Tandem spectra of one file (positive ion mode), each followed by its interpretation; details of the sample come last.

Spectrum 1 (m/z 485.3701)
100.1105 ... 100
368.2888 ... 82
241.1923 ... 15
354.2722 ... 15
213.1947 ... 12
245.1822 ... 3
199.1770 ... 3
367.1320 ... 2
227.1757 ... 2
Likely formula C25H48N4O5 ([M+H]+, ion C25H49N4O5+). Elutes at 0.7 min.

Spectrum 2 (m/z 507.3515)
507.3496 ... 100 <precursor>
281.1832 ... 31 <C13H26N2NaO3+>
390.2729 ... 28 <C20H37N3NaO3+>
368.2888 ... 20 <C18H39N3NaO3+>
100.1119 ... 14 <C6H14N+>
263.1782 ... 14
376.2618 ... 9
213.1947 ... 6
224.1620 ... 6 <C11H23NNaO2+>
241.1901 ... 6 <C13H25N2O2+>
292.1983 ... 6
158.1181 ... 3 <C8H16NO2+>
168.0947 ... 3
249.1557 ... 3 <C9H21N4O4+>
267.1696 ... 3 <C14H23N2O3+>
281.1430 ... 3
354.2695 ... 3
359.2247 ... 3
Likely formula C25H48N4O5 ([M+Na]+, ion C25H48N4NaO5+). This ion alone may not settle the call. Elutes at 0.7 min.

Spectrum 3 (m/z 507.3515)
507.3526 ... 100 <precursor>
281.1833 ... 15 <C13H26N2NaO3+>
368.2861 ... 15
390.2728 ... 15 <C20H37N3NaO3+>
100.1121 ... 13 <C6H14N+>
263.1737 ... 10 <C13H24N2NaO2+>
376.2564 ... 10 <C19H35N3NaO3+>
241.1947 ... 8 <C18H25+>
213.1990 ... 5
291.1681 ... 5 <C14H24N2NaO3+>
292.1960 ... 5
354.2829 ... 5
394.2685 ... 5 <C19H37N3NaO4+>
408.2794 ... 5
246.1433 ... 3 <C8H21N3NaO4+>
249.1514 ... 3 <C18H19N+•>
274.1867 ... 3
380.2459 ... 3
Likely formula C25H48N4O5 ([M+Na]+, ion C25H48N4NaO5+). This ion alone may not settle the call. Elutes at 0.8 min.

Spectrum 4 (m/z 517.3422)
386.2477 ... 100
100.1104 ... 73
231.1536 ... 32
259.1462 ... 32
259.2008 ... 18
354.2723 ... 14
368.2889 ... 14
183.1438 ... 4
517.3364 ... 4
Likely formula C25H48N4O5S ([M+H]+, ion C25H49N4O5S+). Elutes at 0.8 min.

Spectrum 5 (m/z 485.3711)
100.1103 ... 100
354.2744 ... 74 <C19H36N3O3+>
368.2911 ... 57 <C20H38N3O3+>
241.1876 ... 20
227.1753 ... 12 <C12H23N2O2+>
245.1885 ... 10
213.1944 ... 7
199.1787 ... 5
269.1844 ... 5
114.0889 ... 2
128.1045 ... 2
169.1198 ... 2
259.1913 ... 2
354.3223 ... 2
369.2108 ... 2
387.1944 ... 2
Likely formula C25H48N4O5 ([M+H]+, ion C25H49N4O5+). Elutes at 0.9 min.
Possible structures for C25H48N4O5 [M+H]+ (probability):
- CNC(CC(C)C)C(=O)NC(C(=O)N(C)C(CC(C)C)C(=O)NC(CC(C)C)C(=O)O)C(C)C: 10%
- CCC(C)C(NC(=O)C(NC(=O)C(NC(=O)C(NC)C(C)CC)C(C)CC)C(C)CC)C(=O)O: 9%
- something else: 81%

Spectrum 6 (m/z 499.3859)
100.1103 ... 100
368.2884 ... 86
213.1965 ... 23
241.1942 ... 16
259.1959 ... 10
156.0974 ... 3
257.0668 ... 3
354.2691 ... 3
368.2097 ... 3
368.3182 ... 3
Likely formula C26H50N4O5 ([M+H]+, ion C26H51N4O5+). Elutes at 0.9 min.

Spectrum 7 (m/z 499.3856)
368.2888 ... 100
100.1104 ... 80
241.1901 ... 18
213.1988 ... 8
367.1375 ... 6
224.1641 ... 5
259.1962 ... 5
Likely formula C26H50N4O5 ([M+H]+, ion C26H51N4O5+). Elutes at 0.9 min.

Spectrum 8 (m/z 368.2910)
100.1119 ... 100 <C6H14N+>
241.1882 ... 13
213.1908 ... 4
333.1977 ... 4
351.2107 ... 4
Ion formula probably C20H38N3O3+. A better scan would help confirm this. Elutes at 0.9 min.
Possible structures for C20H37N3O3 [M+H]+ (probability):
- CCC(C)C1C(=O)N(C)C(C(C)CC)C(=O)NC(CC(C)C)C(=O)N1C (in silico): 8%
- CCC(C)C1C(=O)N(C)C(CC(C)C)C(=O)NC(CC(C)C)C(=O)N1C (in silico): 3%
- something else: 89%

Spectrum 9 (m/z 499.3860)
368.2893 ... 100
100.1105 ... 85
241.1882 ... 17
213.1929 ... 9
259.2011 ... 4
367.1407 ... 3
Likely formula C26H50N4O5 ([M+H]+, ion C26H51N4O5+). Much of the strong signal is not assigned to this ion. Elutes at 0.9 min.

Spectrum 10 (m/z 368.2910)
100.1120 ... 100 <C6H14N+>
213.1970 ... 10 <C12H25N2O+>
241.1947 ... 3
351.2078 ... 3
Ion formula probably C20H38N3O3+. A better scan would help confirm this. Elutes at 0.9 min.
Possible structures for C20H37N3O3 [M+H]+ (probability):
- CCC(C)C1C(=O)N(C)C(C(C)CC)C(=O)NC(CC(C)C)C(=O)N1C (in silico): 8%
- CCC(C)C1C(=O)N(C)C(CC(C)C)C(=O)NC(CC(C)C)C(=O)N1C (in silico): 3%
- something else: 89%

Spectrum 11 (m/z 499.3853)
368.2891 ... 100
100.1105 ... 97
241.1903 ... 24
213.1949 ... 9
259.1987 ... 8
Likely formula C26H50N4O5 ([M+H]+, ion C26H51N4O5+). Elutes at 0.9 min.

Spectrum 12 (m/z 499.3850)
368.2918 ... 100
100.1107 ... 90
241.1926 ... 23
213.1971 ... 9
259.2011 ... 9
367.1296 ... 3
Likely formula C26H50N4O5 ([M+H]+, ion C26H51N4O5+). Elutes at 1.0 min.

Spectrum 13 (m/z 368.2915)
100.1119 ... 100 <C6H14N+>
241.1902 ... 14 <C13H25N2O2+>
368.2916 ... 14 <precursor>
213.2010 ... 4
335.2196 ... 4
353.2333 ... 4
Ion formula probably C20H38N3O3+. Elutes at 1.0 min.
Possible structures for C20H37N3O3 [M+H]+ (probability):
- CCC(C)C1C(=O)N(C)C(C(C)CC)C(=O)NC(CC(C)C)C(=O)N1C (in silico): 10%
- CCC(C)C1C(=O)N(C)C(CC(C)C)C(=O)NC(CC(C)C)C(=O)N1C (in silico): 4%
- CCC(C)C1C(=O)NC(CC(C)C)C(=O)N(C)C(CC(C)C)C(=O)N1C (in silico): 3%
- something else: 83%

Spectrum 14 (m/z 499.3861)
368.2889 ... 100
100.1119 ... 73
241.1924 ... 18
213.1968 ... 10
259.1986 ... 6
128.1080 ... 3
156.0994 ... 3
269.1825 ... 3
Likely formula C26H50N4O5 ([M+H]+, ion C26H51N4O5+). Elutes at 1.0 min.

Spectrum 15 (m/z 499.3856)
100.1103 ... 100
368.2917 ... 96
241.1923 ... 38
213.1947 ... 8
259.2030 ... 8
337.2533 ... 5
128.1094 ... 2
Likely formula C26H50N4O5 ([M+H]+, ion C26H51N4O5+). Elutes at 1.0 min.

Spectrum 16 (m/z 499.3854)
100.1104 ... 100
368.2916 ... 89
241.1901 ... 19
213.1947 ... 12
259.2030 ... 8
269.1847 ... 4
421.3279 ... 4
Likely formula C26H50N4O5 ([M+H]+, ion C26H51N4O5+). Elutes at 1.0 min.

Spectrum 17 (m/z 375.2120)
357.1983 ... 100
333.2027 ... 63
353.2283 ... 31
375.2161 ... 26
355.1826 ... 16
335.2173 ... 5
Ion formula probably C20H32NaO5+. Elutes at 1.3 min.

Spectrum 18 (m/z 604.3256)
457.2716 ... 100
604.3267 ... 72 <precursor>
475.2819 ... 60
179.0490 ... 57
372.2502 ... 48 <C18H34N3O5+>
311.1994 ... 43 <C13H31N2O4S+>
162.0202 ... 31
233.0587 ... 23
279.2302 ... 23 <C16H29N3O+•>
308.0919 ... 20
529.2915 ... 20
297.2410 ... 17
354.2435 ... 17
183.1384 ... 14 <C11H19O2+>
251.2320 ... 14
155.0529 ... 11 <C8H11OS+>
137.0406 ... 9
141.1275 ... 6 <C9H17O+>
144.0086 ... 6
169.1626 ... 6
173.0619 ... 6
215.0473 ... 6
354.2647 ... 6 <C20H36NO4+>
382.2464 ... 6
458.2600 ... 6
586.3096 ... 6
116.0122 ... 3
127.0549 ... 3
Likely formula C28H49N3O9S ([M+H]+, ion C28H50N3O9S+). Elutes at 2.2 min.

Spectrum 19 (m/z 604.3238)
457.2689 ... 100 <C26H37N2O5+>
604.3271 ... 93 <precursor>
475.2822 ... 78
179.0472 ... 71
311.2021 ... 67 <C16H29N3OS+•>
372.2586 ... 52 <C23H36N2S+•>
162.0203 ... 30
183.1385 ... 30 <C11H19O2+>
233.0567 ... 30
297.2412 ... 26
308.0921 ... 26 <C18H14NO4+>
529.2951 ... 26 <C26H45N2O7S+ loss of C2H5NO2>
279.2328 ... 19 <C18H31O2+>
251.2367 ... 15 <C17H31O+>
116.0138 ... 11
137.0390 ... 11
144.0121 ... 11 <C5H6NO2S+>
155.0495 ... 11
173.0639 ... 11 <C8H13O2S+>
215.0475 ... 11
291.0626 ... 11
171.0809 ... 7 <C12H11O+>
197.0973 ... 7
293.1947 ... 7
336.2350 ... 7 <C20H34NOS+>
337.2201 ... 7 <C20H33O2S+>
354.2410 ... 7
382.2356 ... 7
Likely formula C28H49N3O9S ([M+H]+, ion C28H50N3O9S+). Likely class: Carboxylic acids and derivatives. Elutes at 2.2 min.

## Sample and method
Organism: Basidiobolus meristosporus
Instrument: ABSciex TripleTOF 5600
Preparation in this study: Mycelium and broth extracts in 1:1 MeOH:H2O and MeOH C18 RP-SPE fractions; LC-MS/MS on ABSciex TripleTOF 5600.
Method: ABSciex TripleTOF 5600
Project: IIN - Basidiobolus Data for IIN 6-21-2019
